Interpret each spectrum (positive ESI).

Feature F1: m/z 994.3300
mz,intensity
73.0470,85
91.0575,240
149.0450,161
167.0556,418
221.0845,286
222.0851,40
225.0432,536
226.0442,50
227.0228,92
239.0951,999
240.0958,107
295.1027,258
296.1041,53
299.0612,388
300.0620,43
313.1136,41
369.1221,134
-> Likely siloxane background ion. Retention 7.5 min.

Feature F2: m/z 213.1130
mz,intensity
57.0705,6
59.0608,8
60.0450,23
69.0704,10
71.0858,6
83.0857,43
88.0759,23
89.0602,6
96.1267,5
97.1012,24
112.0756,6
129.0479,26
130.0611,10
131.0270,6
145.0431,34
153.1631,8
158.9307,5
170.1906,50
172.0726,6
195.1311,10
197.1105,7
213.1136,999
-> Best ion formula, uncertain: C12H13N4+. Another ion of the same compound would help confirm this. Retention 7.6 min.

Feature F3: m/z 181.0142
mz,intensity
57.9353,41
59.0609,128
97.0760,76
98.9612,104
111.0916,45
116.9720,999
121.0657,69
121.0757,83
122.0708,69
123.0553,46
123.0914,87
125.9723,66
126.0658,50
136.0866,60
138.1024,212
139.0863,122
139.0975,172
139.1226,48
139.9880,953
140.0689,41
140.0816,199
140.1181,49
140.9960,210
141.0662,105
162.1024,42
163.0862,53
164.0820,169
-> Reads as nickel adduct ion (NiC6H9N3+). Retention 7.3 min.

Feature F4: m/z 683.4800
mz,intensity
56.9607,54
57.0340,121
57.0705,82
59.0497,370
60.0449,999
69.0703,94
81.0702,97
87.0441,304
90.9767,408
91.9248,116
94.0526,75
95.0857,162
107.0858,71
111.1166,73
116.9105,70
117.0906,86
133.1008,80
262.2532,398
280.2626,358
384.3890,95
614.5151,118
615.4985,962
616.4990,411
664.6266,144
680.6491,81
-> Low-mass fragments fit 133.1008 C10H13+, 111.1166 C8H15+, 107.0858 C8H11+, 95.0857 C7H11+, 87.0441 C4H7O2+, 81.0702 C6H9+, 69.0703 C5H9+, 60.0449 C2H6NO+, 59.0497 C3H7O+, 57.0705 C4H9+, 57.0340 C3H5O+. No confident formula. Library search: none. Retention 7.5 min.

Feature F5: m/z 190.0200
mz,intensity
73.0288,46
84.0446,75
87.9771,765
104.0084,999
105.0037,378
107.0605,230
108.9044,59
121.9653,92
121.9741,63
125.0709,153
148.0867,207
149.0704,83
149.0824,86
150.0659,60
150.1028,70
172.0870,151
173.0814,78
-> No confident formula. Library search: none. Retention 7.5 min.

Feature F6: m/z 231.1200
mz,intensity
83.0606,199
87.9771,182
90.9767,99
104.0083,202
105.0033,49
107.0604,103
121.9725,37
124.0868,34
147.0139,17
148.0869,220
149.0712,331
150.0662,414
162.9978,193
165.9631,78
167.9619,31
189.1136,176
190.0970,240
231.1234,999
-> Low-mass fragments fit 107.0604 C6H7N2+, 83.0606 C4H7N2+. No confident formula. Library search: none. Retention 7.5 min.

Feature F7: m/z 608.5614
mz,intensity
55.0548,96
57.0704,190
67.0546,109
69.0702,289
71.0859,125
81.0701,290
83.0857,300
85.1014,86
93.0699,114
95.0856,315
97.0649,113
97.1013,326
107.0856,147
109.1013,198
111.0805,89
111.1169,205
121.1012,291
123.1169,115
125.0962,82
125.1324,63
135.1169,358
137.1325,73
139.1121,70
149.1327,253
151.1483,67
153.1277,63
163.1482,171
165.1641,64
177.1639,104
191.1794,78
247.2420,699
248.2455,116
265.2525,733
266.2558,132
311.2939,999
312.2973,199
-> Ion C38H74NO4+, likely [M+NH4]+ of C38H70O4; structure open. Retention 7.5 min.
Possible structures for C38H70O4 [M+NH4]+ (probability): Polyoxyethylene dioleate, CCCCCCCCC=CCCCCCCCC(=O)OCCOC(=O)CCCCCCCC=CCCCCCCCC (0.21); 1-[(Z)-octadec-9-enoyl]oxyethyl (Z)-octadec-9-enoate, CCCCCCCCC=CCCCCCCCC(=O)OC(C)OC(=O)CCCCCCCC=CCCCCCCCC (0.17); not listed (0.62)
Fragment ions: m/z 55.0548 C4H7+; m/z 57.0704 C4H9+; m/z 67.0546 C5H7+; m/z 69.0702 C5H9+; m/z 71.0859 C5H11+; m/z 81.0701 C6H9+; m/z 83.0857 C6H11+; m/z 85.1014 C6H13+; m/z 93.0699 C7H9+; m/z 95.0856 C7H11+; m/z 97.0649 C6H9O+; m/z 97.1013 C7H13+; m/z 107.0856 C8H11+; m/z 109.1013 C8H13+; m/z 111.0805 C7H11O+; m/z 111.1169 C8H15+; m/z 121.1012 C9H13+; m/z 123.1169 C9H15+; m/z 125.0962 C8H13O+; m/z 125.1324 C9H17+; m/z 135.1169 C10H15+; m/z 137.1325 C10H17+; m/z 139.1121 C9H15O+; m/z 149.1327 C11H17+; m/z 151.1483 C11H19+; m/z 153.1277 C10H17O+; m/z 163.1482 C12H19+; m/z 165.1641 C12H21+; m/z 177.1639 C13H21+; m/z 191.1794 C14H23+; m/z 247.2420 C18H31+; m/z 265.2525 C18H33O+; m/z 311.2939 C20H39O2+

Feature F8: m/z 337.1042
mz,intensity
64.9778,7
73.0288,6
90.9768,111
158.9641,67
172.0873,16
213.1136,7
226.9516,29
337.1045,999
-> The ion is C18H18NaO5+. Another ion of the same compound would help confirm this. Retention 7.4 min.

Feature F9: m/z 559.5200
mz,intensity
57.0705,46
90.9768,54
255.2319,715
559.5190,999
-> [M+Na]+ of C34H68N2O2; a weak lead is N-[2-(hexadecanoylamino)ethyl]hexadecanamide, CCCCCCCCCCCCCCCC(=O)NCCNC(=O)CCCCCCCCCCCCCCC or something close to it. Another ion of the same compound would help confirm this. Retention 7.5 min.
Fragment ions: m/z 57.0705 C4H9+; m/z 255.2319 C16H31O2+; m/z 559.5190 C34H68N2NaO2+ precursor

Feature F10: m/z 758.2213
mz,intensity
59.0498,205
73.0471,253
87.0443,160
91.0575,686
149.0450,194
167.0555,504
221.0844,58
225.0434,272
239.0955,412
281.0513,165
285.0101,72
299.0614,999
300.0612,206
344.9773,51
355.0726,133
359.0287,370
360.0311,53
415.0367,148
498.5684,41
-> Low-mass fragments fit 87.0443 C4H7O2+, 59.0498 C3H7O+. No confident formula. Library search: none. Retention 7.4 min.

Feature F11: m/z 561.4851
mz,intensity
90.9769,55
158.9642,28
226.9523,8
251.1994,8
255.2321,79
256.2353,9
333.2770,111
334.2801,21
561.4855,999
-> [M+Na]+ of C34H66O4; a weak lead is 1-O-ethyl 25-O-heptyl pentacosanedioate, CCCCCCCOC(=O)CCCCCCCCCCCCCCCCCCCCCCCC(=O)OCC or something close to it. Another ion of the same compound would help confirm this. Retention 7.4 min.
Fragment ions: m/z 255.2321 C16H31O2+; m/z 333.2770 C20H38NaO2+; m/z 561.4855 C34H66NaO4+ precursor

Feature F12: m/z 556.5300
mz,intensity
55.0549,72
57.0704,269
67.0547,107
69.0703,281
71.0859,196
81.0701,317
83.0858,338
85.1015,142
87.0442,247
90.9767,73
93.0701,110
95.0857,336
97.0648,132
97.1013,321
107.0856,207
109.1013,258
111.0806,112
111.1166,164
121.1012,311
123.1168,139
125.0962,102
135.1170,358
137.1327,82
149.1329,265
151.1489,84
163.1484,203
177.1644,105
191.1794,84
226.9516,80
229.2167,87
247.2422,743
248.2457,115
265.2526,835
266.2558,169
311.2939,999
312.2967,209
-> Best ion formula, uncertain: C34H70NO4+. Another ion of the same compound would help confirm this. Retention 7.4 min.
Fragment ions: m/z 55.0549 C4H7+; m/z 57.0704 C4H9+; m/z 67.0547 C5H7+; m/z 69.0703 C5H9+; m/z 71.0859 C5H11+; m/z 81.0701 C6H9+; m/z 83.0858 C6H11+; m/z 85.1015 C6H13+; m/z 87.0442 C4H7O2+; m/z 93.0701 C7H9+; m/z 95.0857 C7H11+; m/z 97.0648 C6H9O+; m/z 97.1013 C7H13+; m/z 107.0856 C8H11+; m/z 109.1013 C8H13+; m/z 111.0806 C7H11O+; m/z 111.1166 C8H15+; m/z 121.1012 C9H13+; m/z 123.1168 C9H15+; m/z 125.0962 C8H13O+; m/z 135.1170 C10H15+; m/z 137.1327 C10H17+; m/z 149.1329 C11H17+; m/z 151.1489 C11H19+; m/z 163.1484 C12H19+; m/z 177.1644 C13H21+; m/z 191.1794 C14H23+; m/z 229.2167 C14H29O2+; m/z 247.2422 C18H31+; m/z 265.2526 C18H33O+; m/z 311.2939 C20H39O2+

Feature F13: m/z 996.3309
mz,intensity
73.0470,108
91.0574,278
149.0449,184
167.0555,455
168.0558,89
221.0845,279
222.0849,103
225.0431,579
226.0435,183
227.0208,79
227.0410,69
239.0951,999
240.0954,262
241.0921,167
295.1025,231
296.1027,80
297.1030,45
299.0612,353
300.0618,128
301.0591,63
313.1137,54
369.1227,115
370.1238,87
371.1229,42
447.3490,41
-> Likely siloxane background ion. Retention 7.5 min.

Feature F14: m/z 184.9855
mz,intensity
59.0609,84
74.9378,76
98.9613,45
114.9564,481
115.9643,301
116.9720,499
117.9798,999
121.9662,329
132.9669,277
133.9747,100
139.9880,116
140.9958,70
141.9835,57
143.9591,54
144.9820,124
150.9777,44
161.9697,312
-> Likely inorganic or metal-containing ion. Retention 7.6 min.

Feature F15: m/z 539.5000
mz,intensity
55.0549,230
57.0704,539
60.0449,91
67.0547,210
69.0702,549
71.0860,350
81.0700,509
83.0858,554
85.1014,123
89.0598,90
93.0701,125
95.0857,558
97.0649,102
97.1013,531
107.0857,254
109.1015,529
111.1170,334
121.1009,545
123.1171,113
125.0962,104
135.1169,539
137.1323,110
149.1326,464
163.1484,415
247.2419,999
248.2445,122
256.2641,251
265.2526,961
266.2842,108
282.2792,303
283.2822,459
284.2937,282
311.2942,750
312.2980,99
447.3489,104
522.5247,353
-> Best ion formula, uncertain: C34H67O4+. Likely class: Fatty Acyls. Retention 7.4 min.
Fragment ions: m/z 55.0549 C4H7+; m/z 57.0704 C4H9+; m/z 67.0547 C5H7+; m/z 69.0702 C5H9+; m/z 71.0860 C5H11+; m/z 81.0700 C6H9+; m/z 83.0858 C6H11+; m/z 85.1014 C6H13+; m/z 93.0701 C7H9+; m/z 95.0857 C7H11+; m/z 97.0649 C6H9O+; m/z 97.1013 C7H13+; m/z 107.0857 C8H11+; m/z 109.1015 C8H13+; m/z 111.1170 C8H15+; m/z 121.1009 C9H13+; m/z 123.1171 C9H15+; m/z 125.0962 C8H13O+; m/z 135.1169 C10H15+; m/z 137.1323 C10H17+; m/z 149.1326 C11H17+; m/z 163.1484 C12H19+; m/z 247.2419 C18H31+; m/z 265.2526 C18H33O+; m/z 311.2942 C20H39O2+

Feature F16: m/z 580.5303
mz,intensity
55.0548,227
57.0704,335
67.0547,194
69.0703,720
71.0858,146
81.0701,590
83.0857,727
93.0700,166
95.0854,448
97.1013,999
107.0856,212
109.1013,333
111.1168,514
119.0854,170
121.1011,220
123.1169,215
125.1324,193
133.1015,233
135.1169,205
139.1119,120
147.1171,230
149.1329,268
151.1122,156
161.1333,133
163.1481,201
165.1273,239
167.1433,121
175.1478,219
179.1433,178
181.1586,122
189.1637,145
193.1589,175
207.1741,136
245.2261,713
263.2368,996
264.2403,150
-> Ion C36H70NO4+, likely [M+NH4]+ of C36H66O4; structure open. Likely class: Fatty Acyls. Retention 7.5 min.
Possible structures for C36H66O4 [M+NH4]+ (probability): Ricinoleic acid-C18:1, CCCCCCCCC=CCCCCCCCC(=O)OC(CC=CCCCCCCCC(=O)O)CCCCCC (0.08); FAHFA 36:2, CCCCCCCCC=CCCCCCCCC(=O)OC(C=CCCCCCCCC)CCCCCCC(=O)O (0.04); not listed (0.88)
Fragment ions: m/z 55.0548 C4H7+; m/z 57.0704 C4H9+; m/z 67.0547 C5H7+; m/z 69.0703 C5H9+; m/z 71.0858 C5H11+; m/z 81.0701 C6H9+; m/z 83.0857 C6H11+; m/z 93.0700 C7H9+; m/z 95.0854 C7H11+; m/z 97.1013 C7H13+; m/z 107.0856 C8H11+; m/z 109.1013 C8H13+; m/z 111.1168 C8H15+; m/z 119.0854 C9H11+; m/z 121.1011 C9H13+; m/z 123.1169 C9H15+; m/z 125.1324 C9H17+; m/z 133.1015 C10H13+; m/z 135.1169 C10H15+; m/z 139.1119 C9H15O+; m/z 147.1171 C11H15+; m/z 149.1329 C11H17+; m/z 151.1122 C10H15O+; m/z 161.1333 C12H17+; m/z 163.1481 C12H19+; m/z 165.1273 C11H17O+; m/z 167.1433 C11H19O+; m/z 175.1478 C13H19+; m/z 179.1433 C12H19O+; m/z 181.1586 C12H21O+; m/z 189.1637 C14H21+; m/z 193.1589 C13H21O+; m/z 207.1741 C14H23O+; m/z 245.2261 C18H29+; m/z 263.2368 C18H31O+

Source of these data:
Organism or sample type: Homo sapiens
MS platform: Q Exactive
This injection: method: C18 reverse phase, positive ESI, Q Exactive; time: day 14; material: feces; extract: ethanol-water (9:1)
